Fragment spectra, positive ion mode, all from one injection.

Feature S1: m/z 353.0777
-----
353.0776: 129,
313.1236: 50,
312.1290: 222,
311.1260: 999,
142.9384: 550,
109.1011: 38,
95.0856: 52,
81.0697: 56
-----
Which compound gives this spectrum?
Tentative composition C18H18KO5+. A better scan would help confirm this. Much of the strong signal is not assigned to this ion. tR 6.0 min.

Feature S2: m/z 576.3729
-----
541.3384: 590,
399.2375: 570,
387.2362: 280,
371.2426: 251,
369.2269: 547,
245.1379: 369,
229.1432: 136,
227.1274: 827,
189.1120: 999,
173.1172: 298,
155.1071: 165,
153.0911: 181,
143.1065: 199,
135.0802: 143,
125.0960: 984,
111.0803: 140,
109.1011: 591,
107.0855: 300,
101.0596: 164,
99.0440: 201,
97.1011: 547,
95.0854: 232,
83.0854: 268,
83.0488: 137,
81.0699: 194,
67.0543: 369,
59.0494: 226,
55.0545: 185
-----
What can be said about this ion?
Tentative composition C29H54NO10+. tR 6.1 min.

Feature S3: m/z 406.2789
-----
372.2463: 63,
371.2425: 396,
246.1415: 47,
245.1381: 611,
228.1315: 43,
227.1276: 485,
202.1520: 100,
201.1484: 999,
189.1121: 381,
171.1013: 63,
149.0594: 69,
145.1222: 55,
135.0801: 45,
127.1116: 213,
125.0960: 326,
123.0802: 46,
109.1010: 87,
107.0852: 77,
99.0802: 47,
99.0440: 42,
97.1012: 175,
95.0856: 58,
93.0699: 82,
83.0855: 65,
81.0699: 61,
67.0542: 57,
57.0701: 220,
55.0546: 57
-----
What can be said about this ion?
Precursor loses H2O + NH3 to 371.2425. Tentative composition C20H40NO7+. tR 6.0 min.

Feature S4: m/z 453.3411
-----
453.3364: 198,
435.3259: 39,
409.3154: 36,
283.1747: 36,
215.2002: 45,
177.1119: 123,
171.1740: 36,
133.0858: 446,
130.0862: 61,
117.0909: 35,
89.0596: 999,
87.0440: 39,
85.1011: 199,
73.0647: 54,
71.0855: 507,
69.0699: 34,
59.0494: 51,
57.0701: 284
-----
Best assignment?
[M+H]+ of C23H48O8; best candidate, uncertain: CCCCCCCCCOCCOCCOCCOCCOCCOCCOCCO. Estimated probability 0.55. tR 6.1 min.
Structure candidates for C23H48O8 [M+H]+, most likely first: CCCCCCCCCOCCOCCOCCOCCOCCOCCOCCO, p=0.55; CC(C)CCCCCCOCCOCCOCCOCCOCCOCCOCCO (in silico), p=0.03; something else, p=0.42

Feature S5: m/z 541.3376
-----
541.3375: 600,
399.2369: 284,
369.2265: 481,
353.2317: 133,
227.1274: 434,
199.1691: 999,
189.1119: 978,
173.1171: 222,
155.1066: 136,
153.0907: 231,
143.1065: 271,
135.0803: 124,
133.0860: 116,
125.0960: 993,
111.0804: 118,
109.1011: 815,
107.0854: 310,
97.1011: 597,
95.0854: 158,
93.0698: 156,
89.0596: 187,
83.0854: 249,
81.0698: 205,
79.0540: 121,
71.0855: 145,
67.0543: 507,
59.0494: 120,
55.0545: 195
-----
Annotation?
Tentative composition C29H49O9+. A better scan would help confirm this. Estimated probability 0.67. tR 6.1 min.

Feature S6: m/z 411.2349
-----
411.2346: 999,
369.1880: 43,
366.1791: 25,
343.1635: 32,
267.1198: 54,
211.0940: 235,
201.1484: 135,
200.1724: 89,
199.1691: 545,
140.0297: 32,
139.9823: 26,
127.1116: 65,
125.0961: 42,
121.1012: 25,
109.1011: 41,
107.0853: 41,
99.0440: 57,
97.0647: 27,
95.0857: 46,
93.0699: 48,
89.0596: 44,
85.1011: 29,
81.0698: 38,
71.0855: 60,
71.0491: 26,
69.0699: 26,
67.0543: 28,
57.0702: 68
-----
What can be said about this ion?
Tentative composition C20H36NaO7+. tR 6.0 min.

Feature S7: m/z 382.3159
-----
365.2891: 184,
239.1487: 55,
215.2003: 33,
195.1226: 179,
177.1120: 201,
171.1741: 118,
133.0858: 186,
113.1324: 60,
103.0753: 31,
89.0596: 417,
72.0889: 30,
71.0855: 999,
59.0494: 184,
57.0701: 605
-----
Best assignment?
Precursor loses NH3 to 365.2891. [M+NH4]+ of C19H40O6; a weak lead is 3,6,9,12,15-Pentaoxatetracosan-1-ol, CCCCCCCCCOCCOCCOCCOCCOCCO or something close to it. Estimated probability 0.51. tR 6.1 min.

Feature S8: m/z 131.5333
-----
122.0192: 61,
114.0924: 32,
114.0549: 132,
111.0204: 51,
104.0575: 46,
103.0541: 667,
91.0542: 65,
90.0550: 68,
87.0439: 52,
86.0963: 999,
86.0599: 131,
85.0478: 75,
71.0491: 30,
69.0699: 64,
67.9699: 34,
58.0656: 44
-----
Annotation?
Not annotated. tR 6.1 min.

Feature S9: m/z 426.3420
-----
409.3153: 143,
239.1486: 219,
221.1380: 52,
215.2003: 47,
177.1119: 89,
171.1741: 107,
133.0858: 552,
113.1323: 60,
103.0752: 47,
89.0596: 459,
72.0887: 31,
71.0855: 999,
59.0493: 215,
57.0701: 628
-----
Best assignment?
Precursor loses NH3 to 409.3153. [M+NH4]+ of C21H44O7; a weak lead is CCCCCCCCCOCCOCCOCCOCCOCCOCCO or something close to it. Estimated probability 0.51. tR 6.1 min.
Structure candidates for C21H44O7 [M+NH4]+, most likely first: CCCCCCCCCOCCOCCOCCOCCOCCOCCO, p=0.37; CC(C)CCCCCCOCCOCCOCCOCCOCCOCCO (in silico), p=0.04; something else, p=0.59

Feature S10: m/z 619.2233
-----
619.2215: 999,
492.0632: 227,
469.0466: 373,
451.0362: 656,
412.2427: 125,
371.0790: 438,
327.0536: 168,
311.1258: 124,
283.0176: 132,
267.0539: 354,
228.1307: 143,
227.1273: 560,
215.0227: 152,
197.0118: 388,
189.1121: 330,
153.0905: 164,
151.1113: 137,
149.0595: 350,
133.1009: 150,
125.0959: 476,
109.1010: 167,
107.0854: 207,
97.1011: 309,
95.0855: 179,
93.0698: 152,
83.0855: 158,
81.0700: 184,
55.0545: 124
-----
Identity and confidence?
Small ions: 125.0959 C8H13O+, 107.0854 C8H11+, 97.1011 C7H13+, 95.0855 C7H11+, 81.0700 C6H9+. tR 6.0 min.

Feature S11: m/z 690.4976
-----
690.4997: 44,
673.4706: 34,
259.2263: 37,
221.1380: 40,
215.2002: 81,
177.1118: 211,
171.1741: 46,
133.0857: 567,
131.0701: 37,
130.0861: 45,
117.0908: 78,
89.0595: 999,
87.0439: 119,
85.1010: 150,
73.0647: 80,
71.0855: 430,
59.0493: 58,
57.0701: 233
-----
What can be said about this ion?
[M+NH4]+ of C33H68O13; best candidate, uncertain: CCCCCCCCCOCCOCCOCCOCCOCCOCCOCCOCCOCCOCCOCCOCCO. Estimated probability 0.53. tR 6.1 min.
Structure candidates for C33H68O13 [M+NH4]+, most likely first: CCCCCCCCCOCCOCCOCCOCCOCCOCCOCCOCCOCCOCCOCCOCCO, p=0.53; something else, p=0.47

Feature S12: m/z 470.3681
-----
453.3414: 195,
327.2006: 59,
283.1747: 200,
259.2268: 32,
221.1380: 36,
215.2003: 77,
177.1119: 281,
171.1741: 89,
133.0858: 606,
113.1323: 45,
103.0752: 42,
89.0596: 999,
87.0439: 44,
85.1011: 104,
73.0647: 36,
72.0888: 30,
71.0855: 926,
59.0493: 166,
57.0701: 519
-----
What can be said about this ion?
Precursor loses NH3 to 453.3414. [M+NH4]+ of C23H48O8; a weak lead is CCCCCCCCCOCCOCCOCCOCCOCCOCCOCCO or something close to it. Class: Organooxygen compounds. Estimated probability 0.52. tR 6.1 min.
Structure candidates for C23H48O8 [M+NH4]+, most likely first: CCCCCCCCCOCCOCCOCCOCCOCCOCCOCCO, p=0.41; CCC(C)CCCCCOCCOCCOCCOCCOCCOCCOCCO (in silico), p=0.03; CC(C)CCCCCCOCCOCCOCCOCCOCCOCCOCCO (in silico), p=0.03; something else, p=0.53

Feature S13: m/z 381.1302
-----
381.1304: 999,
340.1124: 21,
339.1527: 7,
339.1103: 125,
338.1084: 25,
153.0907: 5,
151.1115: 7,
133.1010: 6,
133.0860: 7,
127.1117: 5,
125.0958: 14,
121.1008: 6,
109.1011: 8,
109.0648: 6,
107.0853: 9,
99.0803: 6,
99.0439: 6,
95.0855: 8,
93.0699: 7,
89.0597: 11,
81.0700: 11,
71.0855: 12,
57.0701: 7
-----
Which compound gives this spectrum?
The ion is C20H22NaO6+. This ion alone may not settle the call. tR 6.0 min.

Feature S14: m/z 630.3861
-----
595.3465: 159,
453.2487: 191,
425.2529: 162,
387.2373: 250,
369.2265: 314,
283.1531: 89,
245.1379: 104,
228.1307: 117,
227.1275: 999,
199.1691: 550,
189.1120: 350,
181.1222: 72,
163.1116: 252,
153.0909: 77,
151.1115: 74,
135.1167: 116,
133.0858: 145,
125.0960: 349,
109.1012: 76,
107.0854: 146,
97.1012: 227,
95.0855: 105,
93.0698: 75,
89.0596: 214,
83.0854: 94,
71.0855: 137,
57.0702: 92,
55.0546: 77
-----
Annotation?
Tentative composition C32H56NO11+. A better scan would help confirm this. Estimated probability 0.80. tR 6.1 min.

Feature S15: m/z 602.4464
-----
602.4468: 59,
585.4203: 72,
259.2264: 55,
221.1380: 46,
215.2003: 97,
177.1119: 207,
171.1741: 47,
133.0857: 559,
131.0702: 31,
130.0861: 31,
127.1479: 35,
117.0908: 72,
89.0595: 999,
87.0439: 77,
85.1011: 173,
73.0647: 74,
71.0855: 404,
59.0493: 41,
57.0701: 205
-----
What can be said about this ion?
[M+NH4]+ of C29H60O11; best candidate, uncertain: CCCCCCCCCOCCOCCOCCOCCOCCOCCOCCOCCOCCOCCO. Estimated probability 0.60. tR 6.1 min.
Structure candidates for C29H60O11 [M+NH4]+, most likely first: CCCCCCCCCOCCOCCOCCOCCOCCOCCOCCOCCOCCOCCO, p=0.60; something else, p=0.40

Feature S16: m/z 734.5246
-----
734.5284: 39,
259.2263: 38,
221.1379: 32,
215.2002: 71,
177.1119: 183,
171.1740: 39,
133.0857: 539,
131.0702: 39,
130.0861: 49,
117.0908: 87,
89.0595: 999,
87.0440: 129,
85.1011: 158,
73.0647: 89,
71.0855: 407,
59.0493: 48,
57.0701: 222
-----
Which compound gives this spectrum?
[M+NH4]+ of C35H72O14; a weak lead is CCCCCCCCCOCCOCCOCCOCCOCCOCCOCCOCCOCCOCCOCCOCCOCCO or something close to it. Estimated probability 0.52. tR 6.1 min.
Structure candidates for C35H72O14 [M+NH4]+, most likely first: CCCCCCCCCOCCOCCOCCOCCOCCOCCOCCOCCOCCOCCOCCOCCOCCO, p=0.40; something else, p=0.60

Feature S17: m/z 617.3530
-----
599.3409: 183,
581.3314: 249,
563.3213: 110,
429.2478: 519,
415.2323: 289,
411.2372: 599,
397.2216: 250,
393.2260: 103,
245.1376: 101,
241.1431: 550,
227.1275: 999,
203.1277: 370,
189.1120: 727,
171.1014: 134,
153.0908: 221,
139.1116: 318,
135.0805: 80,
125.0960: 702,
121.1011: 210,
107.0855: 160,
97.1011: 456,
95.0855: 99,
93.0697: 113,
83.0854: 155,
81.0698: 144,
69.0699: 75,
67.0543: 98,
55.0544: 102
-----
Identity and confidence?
Precursor loses H2O to 599.3409, 2 H2O to 581.3314, 3 H2O to 563.3213. Tentative composition C31H53O12+. tR 6.0 min.

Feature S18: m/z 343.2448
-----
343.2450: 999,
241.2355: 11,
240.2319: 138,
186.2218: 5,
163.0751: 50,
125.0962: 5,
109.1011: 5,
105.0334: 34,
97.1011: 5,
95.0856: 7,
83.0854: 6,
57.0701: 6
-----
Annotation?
The ion is C17H36NaO5+. This ion alone may not settle the call. tR 6.1 min.

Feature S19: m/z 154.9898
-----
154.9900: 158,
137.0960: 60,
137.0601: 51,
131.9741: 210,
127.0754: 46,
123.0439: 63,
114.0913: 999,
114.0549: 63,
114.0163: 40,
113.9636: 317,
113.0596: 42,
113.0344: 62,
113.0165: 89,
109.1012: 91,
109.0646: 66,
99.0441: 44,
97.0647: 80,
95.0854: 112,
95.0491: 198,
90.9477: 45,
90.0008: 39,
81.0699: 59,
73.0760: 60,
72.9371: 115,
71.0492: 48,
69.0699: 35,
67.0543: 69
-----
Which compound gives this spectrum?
Reads as iron adduct ion (FeC4H7N2O+). A better scan would help confirm this. Estimated probability 0.94. tR 6.0 min.

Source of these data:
Source given for the study: built environment
Mass spectrometer: Q Exactive
Material: metal surface swab
Surface location: garbage_can
Extract: 50% ethanol
Setting: office building
Method: C18 positive ESI Q Exactive Plus
Data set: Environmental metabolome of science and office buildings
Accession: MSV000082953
